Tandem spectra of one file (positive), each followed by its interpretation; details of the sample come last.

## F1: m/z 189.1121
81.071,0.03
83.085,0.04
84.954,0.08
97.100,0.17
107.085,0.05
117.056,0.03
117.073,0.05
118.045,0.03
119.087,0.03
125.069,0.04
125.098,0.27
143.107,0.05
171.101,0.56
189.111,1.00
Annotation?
Tentatively Azelaic acid, O=C(O)CCCCCCCC(=O)O (C9H16O4, [M+H]+). Class: Fatty Acyls. Estimated probability 0.66. RT = 190 s.
Ranked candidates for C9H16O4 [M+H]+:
- Azelaic acid, O=C(O)CCCCCCCC(=O)O: 0.66
- not listed: 0.34
Peaks:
- m/z 189.111 precursor
- m/z 171.101 C9H15O3+ loss of H2O
- m/z 143.107 C8H15O2+ loss of CH2O2
- m/z 107.085 C8H11+ loss of CH6O4
- m/z 83.085 C6H11+ loss of C3H6O4
- m/z 81.071 C6H9+ loss of C3H8O4

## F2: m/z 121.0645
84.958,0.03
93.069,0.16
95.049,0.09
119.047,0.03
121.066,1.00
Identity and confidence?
Best ion formula, uncertain: C8H9O+. RT = 154 s

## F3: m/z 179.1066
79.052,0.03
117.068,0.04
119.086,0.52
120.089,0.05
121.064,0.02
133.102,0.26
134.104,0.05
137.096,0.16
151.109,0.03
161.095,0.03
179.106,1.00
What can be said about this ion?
C11H15O2+; most likely C11H14O2 as [M+H]+. No structure assigned. A better scan would help confirm this. Estimated probability 0.80. RT = 157 s.
Peaks:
- m/z 179.106 precursor
- m/z 161.095 C11H13O+ loss of H2O
- m/z 137.096 C9H13O+ loss of C2H2O
- m/z 133.102 C10H13+ loss of CH2O2
- m/z 119.086 C9H11+ loss of C2H4O2

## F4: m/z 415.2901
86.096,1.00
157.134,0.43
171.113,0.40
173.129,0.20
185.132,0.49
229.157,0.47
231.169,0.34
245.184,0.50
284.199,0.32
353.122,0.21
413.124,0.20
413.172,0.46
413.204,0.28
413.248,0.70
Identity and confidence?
Low-mass fragments fit 157.134 C8H17N2O+, 86.096 C5H12N+. RT = 177 s

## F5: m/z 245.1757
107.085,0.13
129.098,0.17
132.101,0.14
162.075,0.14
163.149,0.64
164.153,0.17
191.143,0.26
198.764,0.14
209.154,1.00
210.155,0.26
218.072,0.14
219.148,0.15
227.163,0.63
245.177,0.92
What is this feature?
Precursor loses 2 H2O to 209.154, 3 H2O to 191.143. RT = 168 s

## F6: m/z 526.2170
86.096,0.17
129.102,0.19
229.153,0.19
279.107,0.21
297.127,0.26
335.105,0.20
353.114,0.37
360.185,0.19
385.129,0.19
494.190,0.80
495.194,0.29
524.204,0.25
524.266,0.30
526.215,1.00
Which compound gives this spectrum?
Precursor loses CH4O to 494.190. Low-mass fragments fit 86.096 C5H12N+. RT = 195 s

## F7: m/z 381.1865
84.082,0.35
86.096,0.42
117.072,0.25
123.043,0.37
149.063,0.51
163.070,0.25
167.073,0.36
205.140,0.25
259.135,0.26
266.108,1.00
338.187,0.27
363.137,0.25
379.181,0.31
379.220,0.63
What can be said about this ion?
Low-mass fragments fit 86.096 C5H12N+, 84.082 C5H10N+. RT = 199 s

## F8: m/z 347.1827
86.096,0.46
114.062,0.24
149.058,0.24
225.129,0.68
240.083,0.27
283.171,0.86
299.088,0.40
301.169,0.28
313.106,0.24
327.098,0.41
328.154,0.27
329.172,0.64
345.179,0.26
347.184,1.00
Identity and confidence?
Precursor loses H2O to 329.172. Low-mass fragments fit 86.096 C5H12N+. RT = 199 s

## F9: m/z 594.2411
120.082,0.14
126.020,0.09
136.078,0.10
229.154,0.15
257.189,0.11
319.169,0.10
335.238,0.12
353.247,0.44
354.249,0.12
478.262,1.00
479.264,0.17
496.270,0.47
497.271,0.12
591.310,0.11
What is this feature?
C26H44NO10S2+; most likely C26H43NO10S2 as [M+H]+. No structure assigned. Class: Steroids and steroid derivatives. Estimated probability 0.82. RT = 212 s.
Peaks:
- m/z 478.262 C22H40NO10+ loss of C4H4S2
- m/z 353.247 C24H33O2+
- m/z 335.238 C24H31O+
- m/z 319.169 C22H23O2+
- m/z 257.189 C18H25O+

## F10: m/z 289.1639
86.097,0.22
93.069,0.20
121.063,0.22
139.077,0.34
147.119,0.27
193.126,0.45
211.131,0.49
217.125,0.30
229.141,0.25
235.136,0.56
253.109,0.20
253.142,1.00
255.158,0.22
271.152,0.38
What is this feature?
Precursor loses 2 H2O to 253.142. Low-mass fragments fit 86.097 C5H12N+. RT = 190 s

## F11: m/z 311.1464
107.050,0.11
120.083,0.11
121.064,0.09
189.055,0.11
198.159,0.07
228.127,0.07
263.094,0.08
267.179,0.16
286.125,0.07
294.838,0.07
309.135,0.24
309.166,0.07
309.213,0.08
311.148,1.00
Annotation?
Best ion formula, uncertain: C14H24NaO6+. This ion alone may not settle the call. RT = 192 s

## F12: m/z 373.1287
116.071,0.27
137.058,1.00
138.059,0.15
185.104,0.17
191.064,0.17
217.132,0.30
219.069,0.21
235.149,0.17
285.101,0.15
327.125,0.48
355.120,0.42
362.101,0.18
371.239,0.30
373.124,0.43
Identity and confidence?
Precursor loses H2O to 355.120. Low-mass fragments fit 116.071 C5H10NO2+. RT = 210 s

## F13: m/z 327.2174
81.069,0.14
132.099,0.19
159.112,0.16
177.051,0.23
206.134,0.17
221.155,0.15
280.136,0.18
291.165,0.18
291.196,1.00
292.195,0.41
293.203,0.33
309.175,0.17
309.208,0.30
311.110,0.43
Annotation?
Precursor loses H2O to 309.208, 2 H2O to 291.196. RT = 229 s

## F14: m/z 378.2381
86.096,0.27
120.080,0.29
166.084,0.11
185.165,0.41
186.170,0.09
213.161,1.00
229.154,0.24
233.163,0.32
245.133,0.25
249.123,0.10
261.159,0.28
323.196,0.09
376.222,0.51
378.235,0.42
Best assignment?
Tentatively Val-Leu-Phe, CC(C)CC(NC(=O)C(N)C(C)C)C(=O)NC(Cc1ccccc1)C(=O)O or a related isomer (C20H31N3O4, [M+H]+). Class: Polypeptides. Estimated probability 0.50. RT = 179 s.
Ranked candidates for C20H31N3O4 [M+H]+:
- Leu-Val-Phe, CC(C)CC(N)C(=O)NC(C(=O)NC(Cc1ccccc1)C(=O)O)C(C)C: 0.15
- Ile-Val-Phe, CCC(C)C(N)C(=O)NC(C(=O)NC(Cc1ccccc1)C(=O)O)C(C)C: 0.08
- Val-Ile-Phe, CCC(C)C(NC(=O)C(N)C(C)C)C(=O)NC(Cc1ccccc1)C(=O)O: 0.05
- Val-Leu-Phe, CC(C)CC(NC(=O)C(N)C(C)C)C(=O)NC(Cc1ccccc1)C(=O)O: 0.04
- not listed: 0.68
Peaks:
- m/z 378.235 precursor
- m/z 323.196 C17H27N2O4+ loss of C3H5N
- m/z 261.159 C15H21N2O2+ loss of C5H11NO2
- m/z 249.123 C13H17N2O3+ loss of C7H15NO
- m/z 245.133 C19H17+ loss of CH15N3O4
- m/z 229.154 C11H21N2O3+ loss of C9H11NO
- m/z 213.161 C11H21N2O2+ loss of C9H11NO2
- m/z 185.165 C10H21N2O+ loss of C10H11NO3
- m/z 120.080 C8H10N+
- m/z 86.096 C5H12N+

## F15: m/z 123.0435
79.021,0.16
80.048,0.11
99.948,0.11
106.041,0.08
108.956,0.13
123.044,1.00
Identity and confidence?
Best ion formula, uncertain: C7H7O2+. Possibly formed in the source. RT = 199 s

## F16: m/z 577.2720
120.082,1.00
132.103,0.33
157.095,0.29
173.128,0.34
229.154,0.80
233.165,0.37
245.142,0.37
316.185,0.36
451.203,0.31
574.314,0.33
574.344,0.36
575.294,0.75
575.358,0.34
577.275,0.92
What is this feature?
Low-mass fragments fit 120.082 C8H10N+. RT = 197 s

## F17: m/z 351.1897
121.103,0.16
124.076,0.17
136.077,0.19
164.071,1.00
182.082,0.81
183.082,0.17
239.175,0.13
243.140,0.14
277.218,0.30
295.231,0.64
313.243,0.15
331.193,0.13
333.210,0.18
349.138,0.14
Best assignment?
Best ion formula, uncertain: C18H27N2O5+. A better scan would help confirm this. RT = 226 s

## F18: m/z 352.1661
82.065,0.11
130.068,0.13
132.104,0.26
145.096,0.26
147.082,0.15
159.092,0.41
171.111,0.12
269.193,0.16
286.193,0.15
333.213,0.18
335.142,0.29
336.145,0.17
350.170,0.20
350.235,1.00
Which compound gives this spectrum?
Ion formula C20H22N3O3+; adduct and structure open. A better scan would help confirm this. RT = 185 s

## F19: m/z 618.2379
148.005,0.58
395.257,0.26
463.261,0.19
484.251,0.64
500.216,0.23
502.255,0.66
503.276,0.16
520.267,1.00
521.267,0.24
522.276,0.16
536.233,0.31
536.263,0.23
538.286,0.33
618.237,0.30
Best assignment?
C26H45NNaO10S2+; most likely C26H45NO10S2 as [M+Na]+. No structure assigned. Class: Steroids and steroid derivatives. Estimated probability 0.91. RT = 218 s.
Ranked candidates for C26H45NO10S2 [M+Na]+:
- 3-Sulfocholyltaurine, CC(CCC(=O)NCCS(=O)(=O)O)C1CCC2C3C(O)CC4CC(OS(=O)(=O)O)CCC4(C)C3CC(O)C12C: 0.08
- CC(CCC(=O)NCCS(=O)(=O)O)C1CCC2C3C(OS(=O)(=O)O)CC4CC(O)CCC4(C)C3CC(O)C12C: 0.04
- not listed: 0.88
Peaks:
- m/z 618.237 precursor
- m/z 521.267 C24H43NO9S+•
- m/z 500.216 C24H38NO6S2+ loss of C2H7NaO4
- m/z 148.005 C2H7NNaO3S+

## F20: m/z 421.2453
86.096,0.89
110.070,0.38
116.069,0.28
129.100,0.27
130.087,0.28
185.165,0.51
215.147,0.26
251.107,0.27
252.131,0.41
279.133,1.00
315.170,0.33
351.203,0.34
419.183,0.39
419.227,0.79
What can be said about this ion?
Low-mass fragments fit 130.087 C6H12NO2+, 86.096 C5H12N+. RT = 187 s

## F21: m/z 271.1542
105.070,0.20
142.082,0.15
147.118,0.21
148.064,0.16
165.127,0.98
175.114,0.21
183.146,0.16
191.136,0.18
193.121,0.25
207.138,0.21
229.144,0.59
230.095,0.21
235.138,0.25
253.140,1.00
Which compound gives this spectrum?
Best ion formula, uncertain: C14H23O5+. RT = 230 s

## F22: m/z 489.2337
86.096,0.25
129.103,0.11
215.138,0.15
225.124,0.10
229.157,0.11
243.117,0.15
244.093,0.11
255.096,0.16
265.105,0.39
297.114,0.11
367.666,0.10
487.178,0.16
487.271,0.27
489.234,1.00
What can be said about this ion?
Low-mass fragments fit 86.096 C5H12N+. RT = 160 s

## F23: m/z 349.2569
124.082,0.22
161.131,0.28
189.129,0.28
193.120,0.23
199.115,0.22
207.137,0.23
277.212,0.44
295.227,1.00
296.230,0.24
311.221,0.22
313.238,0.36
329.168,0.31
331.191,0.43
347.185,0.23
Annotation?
Best ion formula, uncertain: C18H37O6+. A better scan would help confirm this. Much of the strong signal is not assigned to this ion. RT = 222 s

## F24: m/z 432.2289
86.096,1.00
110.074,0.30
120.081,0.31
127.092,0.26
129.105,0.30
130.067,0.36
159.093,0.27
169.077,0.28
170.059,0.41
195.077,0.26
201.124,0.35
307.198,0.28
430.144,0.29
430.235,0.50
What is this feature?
Low-mass fragments fit 120.081 C8H10N+, 86.096 C5H12N+. RT = 184 s

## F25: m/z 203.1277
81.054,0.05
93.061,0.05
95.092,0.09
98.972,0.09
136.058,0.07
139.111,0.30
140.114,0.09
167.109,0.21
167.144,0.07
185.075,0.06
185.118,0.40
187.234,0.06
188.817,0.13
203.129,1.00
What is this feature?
C10H19O4+; most likely C10H18O4 as [M+H]+. No structure assigned. RT = 227 s

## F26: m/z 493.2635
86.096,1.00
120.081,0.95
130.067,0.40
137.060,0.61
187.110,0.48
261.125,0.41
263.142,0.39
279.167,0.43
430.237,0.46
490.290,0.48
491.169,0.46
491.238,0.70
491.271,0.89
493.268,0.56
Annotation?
Low-mass fragments fit 120.081 C8H10N+, 86.096 C5H12N+. RT = 198 s

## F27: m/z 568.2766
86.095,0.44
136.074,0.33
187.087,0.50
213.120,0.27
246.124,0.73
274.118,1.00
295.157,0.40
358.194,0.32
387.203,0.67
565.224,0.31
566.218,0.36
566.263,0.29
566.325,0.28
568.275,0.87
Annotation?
Best ion formula, uncertain: C29H38N5O7+. Estimated probability 0.59. RT = 193 s.
Peaks:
- m/z 568.275 precursor
- m/z 387.203 C20H27N4O4+ loss of C9H11NO3
- m/z 358.194 C25H26O2+•
- m/z 295.157 C19H21NO2+•
- m/z 274.118 C14H16N3O3+
- m/z 246.124 C13H16N3O2+
- m/z 213.120 C5H17N4O5+
- m/z 187.087 C11H11N2O+

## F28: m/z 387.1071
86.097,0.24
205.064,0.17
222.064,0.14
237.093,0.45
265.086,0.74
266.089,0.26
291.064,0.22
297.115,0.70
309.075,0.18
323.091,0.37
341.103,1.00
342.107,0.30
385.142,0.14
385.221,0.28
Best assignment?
Precursor loses CH2O2 to 341.103, CH2O2 + H2O to 323.091. Low-mass fragments fit 86.097 C5H12N+. RT = 176 s

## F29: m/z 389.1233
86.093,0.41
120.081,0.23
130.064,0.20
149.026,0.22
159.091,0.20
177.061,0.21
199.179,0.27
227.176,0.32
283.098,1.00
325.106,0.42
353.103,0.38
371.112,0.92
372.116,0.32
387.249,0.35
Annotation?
Precursor loses H2O to 371.112, 2 H2O to 353.103, CH2O2 + H2O to 325.106. Low-mass fragments fit 120.081 C8H10N+. RT = 191 s

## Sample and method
Source: Mus musculus
Instrument: maXis
This injection: treatment: normal chow diet; material: feces; time: 2-3 months; method: reverse phase C18, ESI positive, maXis Impact HD; strain: FVB; extract: ethanol-water (9:1); antibiotics: none
Dataset: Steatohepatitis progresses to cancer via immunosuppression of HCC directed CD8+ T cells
